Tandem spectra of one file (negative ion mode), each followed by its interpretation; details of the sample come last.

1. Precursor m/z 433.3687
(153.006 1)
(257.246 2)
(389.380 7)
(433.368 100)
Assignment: Ion C28H49O3-, likely [M-H]- of C28H50O3; structure open. (p = 0.71). Elutes at 1006 s. CE 21.5.
Fragment ions: 389.380 = C27H49O- (loss of CO2); 433.368 = C28H49O3- (precursor)

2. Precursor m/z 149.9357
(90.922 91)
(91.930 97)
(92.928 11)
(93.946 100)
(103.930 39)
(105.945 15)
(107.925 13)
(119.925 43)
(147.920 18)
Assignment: Likely inorganic or metal-containing ion. (p = 0.80). Elutes at 1010 s. CE 21.5.

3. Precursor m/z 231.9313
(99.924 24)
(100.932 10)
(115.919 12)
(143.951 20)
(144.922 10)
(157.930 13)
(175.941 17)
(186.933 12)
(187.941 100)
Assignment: Likely inorganic or metal-containing ion. (p = 0.80). Elutes at 1010 s. CE 21.5.

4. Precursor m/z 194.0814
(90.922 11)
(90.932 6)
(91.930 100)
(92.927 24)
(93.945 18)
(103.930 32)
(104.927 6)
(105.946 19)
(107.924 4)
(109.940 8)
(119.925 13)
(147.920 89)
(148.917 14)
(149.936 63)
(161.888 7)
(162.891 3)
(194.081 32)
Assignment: Likely inorganic or metal-containing ion. (p = 0.80) The spectrum may be mixed. Elutes at 1012 s. CE 21.5.

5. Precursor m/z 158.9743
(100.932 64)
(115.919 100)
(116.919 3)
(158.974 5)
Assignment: Likely inorganic or metal-containing ion. (p = 0.80). Elutes at 1014 s. CE 21.5.

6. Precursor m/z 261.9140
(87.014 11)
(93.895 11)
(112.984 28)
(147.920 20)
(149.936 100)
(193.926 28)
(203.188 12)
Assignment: Likely inorganic or metal-containing ion. (p = 0.80). Elutes at 1014 s. CE 21.5.

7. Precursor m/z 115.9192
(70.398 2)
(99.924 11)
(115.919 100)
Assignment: Likely inorganic or metal-containing ion. This scan alone may not settle the call. (p = 0.78). Elutes at 1014 s. CE 21.5.

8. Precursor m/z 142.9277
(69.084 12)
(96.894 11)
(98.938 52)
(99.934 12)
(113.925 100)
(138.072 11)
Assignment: Likely inorganic or metal-containing ion. This scan alone may not settle the call. (p = 0.78). Elutes at 1014 s. CE 21.5.

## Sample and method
Organism or sample type: Solanum lycopersicum
Instrument: Thermo Q Exactive Plus Orbitrap
Strain: Moneymaker
Extract: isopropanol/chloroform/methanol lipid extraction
Method: C30 reversed phase, negative mode
Material: roots
Treatment: hypoxia (48 h waterlogging)
Project: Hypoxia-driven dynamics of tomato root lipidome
